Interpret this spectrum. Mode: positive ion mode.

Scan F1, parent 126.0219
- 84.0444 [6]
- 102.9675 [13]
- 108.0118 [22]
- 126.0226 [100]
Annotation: [M+H]+ of C2H7NO3S, probably Taurine, NCCS(=O)(=O)O. Likely class: Organic sulfonic acids and derivatives. Retention time: 21 s.
Ranked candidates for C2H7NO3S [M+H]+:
- Taurine, NCCS(=O)(=O)O: 71%
- dimethylsulfamic acid, CN(C)S(=O)(=O)O: 4%
- 2-amino-2-hydroxyethanesulfinic acid, NC(O)CS(=O)O: 3%
- something else: 22%
Peak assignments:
- 108.0118 C2H6NO2S+ (H2O lost)
- 126.0226 precursor

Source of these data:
Organism or sample type: Mus musculus
Mass spectrometer: maXis
Preparation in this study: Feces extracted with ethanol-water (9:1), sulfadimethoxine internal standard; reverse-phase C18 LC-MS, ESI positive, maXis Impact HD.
Extract: ethanol-water (9:1)
Genotype: wild type
Antibiotics: none
Material: feces
Treatment: high-fat diet
Method: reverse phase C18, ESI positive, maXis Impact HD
Strain: C57Bl/6
Health: NASH, obesity, HCC
Time: 11 months
Study: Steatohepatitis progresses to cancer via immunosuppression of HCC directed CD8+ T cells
